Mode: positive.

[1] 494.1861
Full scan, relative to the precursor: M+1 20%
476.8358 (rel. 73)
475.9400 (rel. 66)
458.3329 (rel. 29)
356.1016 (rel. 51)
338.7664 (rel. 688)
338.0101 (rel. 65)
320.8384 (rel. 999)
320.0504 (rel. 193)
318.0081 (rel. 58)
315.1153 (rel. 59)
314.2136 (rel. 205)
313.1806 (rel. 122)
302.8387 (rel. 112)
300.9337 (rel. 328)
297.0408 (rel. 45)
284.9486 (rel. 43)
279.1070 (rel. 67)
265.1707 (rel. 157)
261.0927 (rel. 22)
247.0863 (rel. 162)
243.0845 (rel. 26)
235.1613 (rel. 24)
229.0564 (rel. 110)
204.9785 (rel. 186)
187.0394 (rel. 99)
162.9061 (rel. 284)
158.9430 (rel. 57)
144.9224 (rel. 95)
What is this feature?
Ion formula C20H32NO13+; adduct and structure open. This scan alone may not settle the call. Much of the strong signal is not assigned to this ion. RT = 1869 s Energy setting: 35.

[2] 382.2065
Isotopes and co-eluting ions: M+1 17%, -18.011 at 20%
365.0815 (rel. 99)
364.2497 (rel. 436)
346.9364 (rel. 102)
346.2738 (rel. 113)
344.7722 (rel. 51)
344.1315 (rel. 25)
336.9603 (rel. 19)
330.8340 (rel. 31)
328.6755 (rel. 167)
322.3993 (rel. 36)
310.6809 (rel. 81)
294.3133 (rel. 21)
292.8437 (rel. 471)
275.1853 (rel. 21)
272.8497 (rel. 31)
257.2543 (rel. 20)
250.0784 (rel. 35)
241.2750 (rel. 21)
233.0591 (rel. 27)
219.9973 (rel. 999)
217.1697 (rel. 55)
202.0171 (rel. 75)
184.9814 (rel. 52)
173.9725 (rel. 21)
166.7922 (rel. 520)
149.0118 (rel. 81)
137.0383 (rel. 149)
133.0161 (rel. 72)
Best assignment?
Ion formula C16H32NO9+; adduct and structure open. This scan alone may not settle the call. Much of the strong signal is not assigned to this ion. RT = 1873 s Energy setting: 35.

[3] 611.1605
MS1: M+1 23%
449.1353 (rel. 14)
287.0920 (rel. 999) "C16H15O5+"
Which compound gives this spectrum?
Ion formula C27H31O16+; adduct and structure open. This scan alone may not settle the call. Confidence 0.94. RT = 1975 s Energy setting: 35.
Ranked candidates: Cyanidin-3-O-sophoroside, [O-]c1cc(-c2[o+]c3cc(O)cc(O)c3cc2OC2OC(CO)C(O)C(O)C2OC2OC(CO)C(O)C(O)C2O)ccc1O as [M+H]+ (7%) | Luteolin-7,3'-di-O-glucoside, O=c1cc(-c2ccc(O)c(OC3OC(CO)C(O)C(O)C3O)c2)oc2cc(OC3OC(CO)C(O)C(O)C3O)cc(O)c12 as [M+H]+ (4%) | Cyanidin 3-gentiobioside, OCC1OC(OCC2OC(Oc3cc4c(O)cc(O)cc4[o+]c3-c3ccc(O)c(O)c3)C(O)C(O)C2O)C(O)C(O)C1O as [M]+ (3%) | Cyanidin 3,3'-diglucoside, OCC1OC(Oc2cc(-c3[o+]c4cc(O)cc(O)c4cc3OC3OC(CO)C(O)C(O)C3O)ccc2O)C(O)C(O)C1O as [M]+ (3%) | something else (83%)

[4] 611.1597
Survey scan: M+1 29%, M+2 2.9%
449.1968 (rel. 12)
287.0386 (rel. 999) "C11H11O9+"
Best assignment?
Ion formula C27H31O16+; adduct and structure open. This scan alone may not settle the call. Confidence 0.94. RT = 1977 s Energy setting: 35.
Ranked candidates: Cyanidin-3-O-sophoroside, [O-]c1cc(-c2[o+]c3cc(O)cc(O)c3cc2OC2OC(CO)C(O)C(O)C2OC2OC(CO)C(O)C(O)C2O)ccc1O as [M+H]+ (7%) | Luteolin-7,3'-di-O-glucoside, O=c1cc(-c2ccc(O)c(OC3OC(CO)C(O)C(O)C3O)c2)oc2cc(OC3OC(CO)C(O)C(O)C3O)cc(O)c12 as [M+H]+ (4%) | Cyanidin 3-gentiobioside, OCC1OC(OCC2OC(Oc3cc4c(O)cc(O)cc4[o+]c3-c3ccc(O)c(O)c3)C(O)C(O)C2O)C(O)C(O)C1O as [M]+ (3%) | Cyanidin 3,3'-diglucoside, OCC1OC(Oc2cc(-c3[o+]c4cc(O)cc(O)c4cc3OC3OC(CO)C(O)C(O)C3O)ccc2O)C(O)C(O)C1O as [M]+ (3%) | something else (83%)

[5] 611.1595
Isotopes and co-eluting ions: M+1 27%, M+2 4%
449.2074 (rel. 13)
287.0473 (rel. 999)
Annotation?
Ion formula C27H31O16+; adduct and structure open. This scan alone may not settle the call. RT = 1979 s Energy setting: 35.

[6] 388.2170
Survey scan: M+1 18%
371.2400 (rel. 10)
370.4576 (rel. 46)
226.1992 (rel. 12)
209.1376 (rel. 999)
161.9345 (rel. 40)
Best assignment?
Candidate ion formulas, none certain: C15H34NO10+, score 0.23. RT = 1987 s Energy setting: 35.

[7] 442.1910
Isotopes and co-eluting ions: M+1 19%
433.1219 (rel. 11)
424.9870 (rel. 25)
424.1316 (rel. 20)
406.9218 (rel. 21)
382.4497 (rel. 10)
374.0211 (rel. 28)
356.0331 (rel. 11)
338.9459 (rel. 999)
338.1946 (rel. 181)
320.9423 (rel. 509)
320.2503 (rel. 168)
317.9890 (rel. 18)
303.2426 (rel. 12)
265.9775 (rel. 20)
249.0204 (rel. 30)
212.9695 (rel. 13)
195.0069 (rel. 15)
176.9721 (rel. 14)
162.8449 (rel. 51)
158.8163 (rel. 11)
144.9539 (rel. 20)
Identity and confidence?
Ion formula C17H32NO12+; adduct and structure open. This scan alone may not settle the call. Much of the strong signal is not assigned to this ion. RT = 1992 s Energy setting: 35.

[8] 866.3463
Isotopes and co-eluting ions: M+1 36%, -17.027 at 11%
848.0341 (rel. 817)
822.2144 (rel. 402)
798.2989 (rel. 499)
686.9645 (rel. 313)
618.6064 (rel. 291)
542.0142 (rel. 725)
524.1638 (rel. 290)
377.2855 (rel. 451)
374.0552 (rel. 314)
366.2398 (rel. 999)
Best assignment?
Tentative composition C34H60NO24+. Another ion of the same compound would help confirm this. RT = 2001 s Energy setting: 35.

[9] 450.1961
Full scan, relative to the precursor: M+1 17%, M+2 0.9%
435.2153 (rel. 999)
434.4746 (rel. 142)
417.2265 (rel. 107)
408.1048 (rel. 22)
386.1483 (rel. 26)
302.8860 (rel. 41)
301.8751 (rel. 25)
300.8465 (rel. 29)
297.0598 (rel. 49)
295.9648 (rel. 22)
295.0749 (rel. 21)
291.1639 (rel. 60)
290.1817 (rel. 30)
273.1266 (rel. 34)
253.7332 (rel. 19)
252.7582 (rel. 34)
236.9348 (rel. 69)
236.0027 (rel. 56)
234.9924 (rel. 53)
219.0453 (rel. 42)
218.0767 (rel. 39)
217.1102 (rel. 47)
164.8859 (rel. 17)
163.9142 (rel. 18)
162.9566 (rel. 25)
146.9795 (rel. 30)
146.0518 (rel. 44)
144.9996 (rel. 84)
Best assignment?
Tentative composition C19H32NO11+. This scan alone may not settle the call. Much of the strong signal is not assigned to this ion. RT = 2047 s Energy setting: 35.

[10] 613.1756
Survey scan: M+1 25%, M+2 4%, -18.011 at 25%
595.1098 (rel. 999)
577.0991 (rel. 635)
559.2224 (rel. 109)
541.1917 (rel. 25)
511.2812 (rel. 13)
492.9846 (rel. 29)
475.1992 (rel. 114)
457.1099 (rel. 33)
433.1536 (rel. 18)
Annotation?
Tentative composition C27H33O16+. This scan alone may not settle the call. Much of the strong signal is not assigned to this ion. RT = 2073 s Energy setting: 35.

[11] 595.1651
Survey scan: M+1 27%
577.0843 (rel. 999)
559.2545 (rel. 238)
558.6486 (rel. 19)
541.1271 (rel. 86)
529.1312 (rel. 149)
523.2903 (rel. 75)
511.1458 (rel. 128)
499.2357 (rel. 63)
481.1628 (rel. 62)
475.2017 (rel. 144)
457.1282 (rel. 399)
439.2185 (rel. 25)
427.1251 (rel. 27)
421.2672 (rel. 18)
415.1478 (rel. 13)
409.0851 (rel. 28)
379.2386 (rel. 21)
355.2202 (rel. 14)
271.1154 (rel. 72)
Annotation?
Tentative composition C27H31O15+. Another ion of the same compound would help confirm this. Much of the strong signal is not assigned to this ion. RT = 2075 s Energy setting: 35.

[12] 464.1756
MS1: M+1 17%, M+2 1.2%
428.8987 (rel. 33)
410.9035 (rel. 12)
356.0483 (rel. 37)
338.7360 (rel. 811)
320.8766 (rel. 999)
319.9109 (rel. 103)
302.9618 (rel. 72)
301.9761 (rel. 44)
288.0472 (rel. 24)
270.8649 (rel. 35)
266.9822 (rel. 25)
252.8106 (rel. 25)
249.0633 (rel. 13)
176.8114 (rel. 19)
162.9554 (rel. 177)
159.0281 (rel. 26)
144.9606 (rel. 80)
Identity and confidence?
Ion formula C19H30NO12+; adduct and structure open. This scan alone may not settle the call. Much of the strong signal is not assigned to this ion. RT = 2080 s Energy setting: 35.

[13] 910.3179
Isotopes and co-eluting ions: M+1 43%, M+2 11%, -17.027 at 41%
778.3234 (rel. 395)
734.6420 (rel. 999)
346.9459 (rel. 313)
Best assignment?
Ion formula C38H56NO24+; adduct and structure open. Another ion of the same compound would help confirm this. Much of the strong signal is not assigned to this ion. RT = 2084 s Energy setting: 35.

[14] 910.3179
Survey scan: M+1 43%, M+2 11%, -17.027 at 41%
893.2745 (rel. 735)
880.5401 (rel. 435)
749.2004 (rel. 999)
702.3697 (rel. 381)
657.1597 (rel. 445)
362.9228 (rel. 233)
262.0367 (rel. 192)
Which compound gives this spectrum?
Ion formula C38H56NO24+; adduct and structure open. Another ion of the same compound would help confirm this. RT = 2085 s Energy setting: 35.

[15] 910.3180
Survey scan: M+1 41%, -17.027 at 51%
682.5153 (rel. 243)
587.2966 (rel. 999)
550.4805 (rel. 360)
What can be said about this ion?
Ion formula C38H56NO24+; adduct and structure open. Another ion of the same compound would help confirm this. RT = 2086 s Energy setting: 35.

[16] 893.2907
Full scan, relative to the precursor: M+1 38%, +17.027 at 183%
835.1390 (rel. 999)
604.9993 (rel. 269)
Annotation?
Ion formula C38H53O24+; adduct and structure open. Another ion of the same compound would help confirm this. Much of the strong signal is not assigned to this ion. RT = 2088 s Energy setting: 35.

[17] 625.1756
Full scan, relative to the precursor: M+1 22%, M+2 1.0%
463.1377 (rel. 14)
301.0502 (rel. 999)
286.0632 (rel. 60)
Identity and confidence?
Tentative composition C28H33O16+. This scan alone may not settle the call. Confidence 0.88. RT = 2090 s Energy setting: 35.

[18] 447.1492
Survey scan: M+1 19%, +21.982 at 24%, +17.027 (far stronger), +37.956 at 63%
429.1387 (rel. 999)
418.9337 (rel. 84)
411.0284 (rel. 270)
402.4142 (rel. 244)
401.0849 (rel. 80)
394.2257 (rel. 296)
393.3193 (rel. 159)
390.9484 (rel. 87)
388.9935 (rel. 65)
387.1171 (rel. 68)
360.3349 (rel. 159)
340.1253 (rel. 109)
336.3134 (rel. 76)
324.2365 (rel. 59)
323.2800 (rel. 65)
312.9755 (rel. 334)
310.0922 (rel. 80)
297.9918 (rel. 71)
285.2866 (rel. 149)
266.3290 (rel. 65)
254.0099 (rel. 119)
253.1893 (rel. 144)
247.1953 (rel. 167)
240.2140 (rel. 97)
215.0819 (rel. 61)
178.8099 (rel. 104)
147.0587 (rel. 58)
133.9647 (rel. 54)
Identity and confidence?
Tentative composition C19H27O12+. Another ion of the same compound would help confirm this. Much of the strong signal is not assigned to this ion. RT = 2101 s Energy setting: 35.

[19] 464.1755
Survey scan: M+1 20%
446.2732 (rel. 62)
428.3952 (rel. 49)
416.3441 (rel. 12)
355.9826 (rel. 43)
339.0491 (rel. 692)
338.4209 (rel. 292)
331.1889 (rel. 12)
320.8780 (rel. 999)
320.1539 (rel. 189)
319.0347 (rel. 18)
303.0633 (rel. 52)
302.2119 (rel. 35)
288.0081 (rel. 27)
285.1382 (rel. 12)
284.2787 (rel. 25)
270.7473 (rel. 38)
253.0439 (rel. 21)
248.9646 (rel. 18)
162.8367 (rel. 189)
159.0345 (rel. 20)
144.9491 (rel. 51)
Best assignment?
Ion formula C19H30NO12+; adduct and structure open. This scan alone may not settle the call. Much of the strong signal is not assigned to this ion. RT = 2114 s Energy setting: 35.

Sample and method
Listed for the study as a whole: Petroselinum crispum, blank sample
Mass spectrometer: LTQ-FT (Thermo Fisher Scientific)
This injection: organism: Petroselinum crispum; cultivar: Paramount; treatment: greenhouse grown, 34S labeled; tissue: shoot
Title: LC-MS analysis of parsley
